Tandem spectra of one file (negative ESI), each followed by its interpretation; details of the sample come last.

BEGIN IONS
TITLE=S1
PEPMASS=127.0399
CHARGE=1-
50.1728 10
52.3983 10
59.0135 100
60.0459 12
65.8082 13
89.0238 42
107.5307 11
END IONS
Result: Best ion formula, uncertain: C6H7O3-. Confidence 0.70. It comes off at 2.4 min. Collision energy 35.
Fragment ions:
- 59.0135 = C2H3O2- (C4H4O lost)
- 89.0238 = C3H5O3- (C3H2 lost)

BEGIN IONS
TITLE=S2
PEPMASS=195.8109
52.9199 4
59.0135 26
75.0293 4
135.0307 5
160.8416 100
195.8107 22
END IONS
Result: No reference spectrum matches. No formula scored well. It comes off at 2.4 min. Collision energy 35.

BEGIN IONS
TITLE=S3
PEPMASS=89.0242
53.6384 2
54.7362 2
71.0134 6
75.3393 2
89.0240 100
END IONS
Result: Composition C3H5O3-; not identified further. A better scan would help confirm this. It comes off at 2.6 min. Collision energy 35.

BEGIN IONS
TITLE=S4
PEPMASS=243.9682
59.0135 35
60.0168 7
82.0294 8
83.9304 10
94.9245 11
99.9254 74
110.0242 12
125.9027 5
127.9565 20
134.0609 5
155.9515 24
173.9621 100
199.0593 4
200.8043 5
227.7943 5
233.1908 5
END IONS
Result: Reads as inorganic or metal-containing ion. Confidence 0.80. It comes off at 2.5 min. Collision energy 35.

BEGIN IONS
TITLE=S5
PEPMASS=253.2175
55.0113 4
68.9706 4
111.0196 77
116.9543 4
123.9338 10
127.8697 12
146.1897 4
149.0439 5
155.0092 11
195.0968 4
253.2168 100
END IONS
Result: Composition C16H29O2-; not identified further. Some main peaks are unassigned, so the spectrum may be mixed. It comes off at 2.4 min. Collision energy 35.

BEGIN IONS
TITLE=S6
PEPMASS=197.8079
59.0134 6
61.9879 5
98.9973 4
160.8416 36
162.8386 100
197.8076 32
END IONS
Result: Reads as inorganic or metal-containing ion. Confidence 0.80. It comes off at 2.4 min. Collision energy 35.

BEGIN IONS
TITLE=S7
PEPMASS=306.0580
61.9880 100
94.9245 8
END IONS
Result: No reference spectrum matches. Ranked ion formulas (unconfirmed): C9H12N3O9- (score 0.57, explains 34%). It comes off at 2.6 min. Collision energy 35.

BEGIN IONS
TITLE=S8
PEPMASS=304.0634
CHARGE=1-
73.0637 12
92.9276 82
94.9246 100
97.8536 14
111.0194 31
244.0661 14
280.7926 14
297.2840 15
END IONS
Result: Reads as inorganic or metal-containing ion. Confidence 0.80. It comes off at 2.6 min. Collision energy 35.

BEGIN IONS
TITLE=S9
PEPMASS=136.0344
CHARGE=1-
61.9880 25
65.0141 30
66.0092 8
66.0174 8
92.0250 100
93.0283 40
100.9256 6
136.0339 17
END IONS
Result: Composition C5H3N4O-; not identified further. Class: Imidazopyrimidines. The selected precursor is its M+1 isotope peak. Confidence 0.98. The spectrum may be mixed. It comes off at 2.6 min. Collision energy 35.

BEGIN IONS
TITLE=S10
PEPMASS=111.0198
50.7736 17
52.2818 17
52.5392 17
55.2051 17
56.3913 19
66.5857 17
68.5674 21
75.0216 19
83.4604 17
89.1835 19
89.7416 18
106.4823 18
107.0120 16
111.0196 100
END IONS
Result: Composition C4H3N2O2-; not identified further. Possibly formed in the source. Some main peaks are unassigned, so the spectrum may be mixed. It comes off at 2.5 min. Collision energy 35.

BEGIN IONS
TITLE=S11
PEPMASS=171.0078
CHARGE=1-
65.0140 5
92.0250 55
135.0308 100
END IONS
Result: Composition C5H4ClN4O-; not identified further. Confidence 1.00. It comes off at 2.6 min. Collision energy 35.
Fragment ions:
- 65.0140 = C3HN2-
- 92.0250 = C4H2N3- (CH2ClNO lost)
- 135.0308 = C5H3N4O- (HCl lost)
Ranked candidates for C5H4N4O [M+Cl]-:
- Hypoxanthine, Oc1ncnc2nc[nH]c12: 30%
- none of these: 70%

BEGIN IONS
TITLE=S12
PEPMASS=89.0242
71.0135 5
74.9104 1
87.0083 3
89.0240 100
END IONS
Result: Best ion formula, uncertain: C3H5O3-. Confidence 0.73. It comes off at 2.5 min. Collision energy 35.
Fragment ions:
- 71.0135 = C3H3O2- (H2O lost)
- 89.0240 = precursor
Ranked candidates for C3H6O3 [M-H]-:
- Lactic acid, CC(O)C(=O)O: 7%
- Dihydroxyacetone, O=C(CO)CO: 7%
- none of these: 86%

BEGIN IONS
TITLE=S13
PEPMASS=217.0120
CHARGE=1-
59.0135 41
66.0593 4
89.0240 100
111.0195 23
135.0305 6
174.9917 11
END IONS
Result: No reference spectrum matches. Ranked ion formulas (unconfirmed): C4H10O8P- (score 0.73, explains 57%). Under C4H10O8P-: main product ions: 89.0240 C3H5O3-, 59.0135 C2H3O2-. It comes off at 2.5 min. Collision energy 35.

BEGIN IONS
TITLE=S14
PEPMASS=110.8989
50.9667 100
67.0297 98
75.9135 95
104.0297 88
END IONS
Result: Reads as inorganic or metal-containing ion. A better scan would help confirm this. Confidence 0.78. The spectrum may be mixed. It comes off at 2.4 min. Collision energy 35.

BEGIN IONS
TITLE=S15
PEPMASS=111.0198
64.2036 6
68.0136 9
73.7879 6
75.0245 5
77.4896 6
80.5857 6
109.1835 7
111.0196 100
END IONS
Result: Best ion formula, uncertain: C4H3N2O2-. A better scan would help confirm this. It comes off at 2.5 min. Collision energy 35.

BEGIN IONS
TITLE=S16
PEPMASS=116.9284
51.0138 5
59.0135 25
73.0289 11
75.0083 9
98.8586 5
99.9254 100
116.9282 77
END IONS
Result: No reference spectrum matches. No formula scored well. It comes off at 2.6 min. Collision energy 35.

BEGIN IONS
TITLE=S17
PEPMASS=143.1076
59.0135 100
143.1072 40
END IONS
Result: Likely formula C8H16O2 ([M-H]-, ion C8H15O2-). A better scan would help confirm this. Confidence 0.71. It comes off at 2.5 min. Collision energy 35.
Fragment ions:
- 59.0135 = C2H3O2- (C6H12 lost)
- 143.1072 = precursor
Ranked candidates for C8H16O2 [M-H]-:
- Hexyl acetate, CCCCCCOC(C)=O: 22%
- none of these: 78%

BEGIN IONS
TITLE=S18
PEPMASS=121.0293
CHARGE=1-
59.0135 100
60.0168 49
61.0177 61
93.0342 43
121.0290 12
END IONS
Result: Likely formula C7H6O2 ([M-H]-, ion C7H5O2-). It comes off at 2.5 min. Collision energy 35.

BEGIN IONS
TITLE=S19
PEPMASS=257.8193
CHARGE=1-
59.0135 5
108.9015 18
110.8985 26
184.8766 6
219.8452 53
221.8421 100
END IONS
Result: Reads as inorganic or metal-containing ion. Confidence 0.80. It comes off at 2.6 min. Collision energy 35.

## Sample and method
Source: Vibrio cholerae
Acquired on: Thermo Fusion Orbitrap
Study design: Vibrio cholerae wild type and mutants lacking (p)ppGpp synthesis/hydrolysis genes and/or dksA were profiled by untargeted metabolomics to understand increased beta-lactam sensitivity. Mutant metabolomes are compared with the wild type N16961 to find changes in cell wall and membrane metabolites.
Run details: method: hilic neg; strain: N16961 background; material: bacterial cells; genotype: wild type
Project: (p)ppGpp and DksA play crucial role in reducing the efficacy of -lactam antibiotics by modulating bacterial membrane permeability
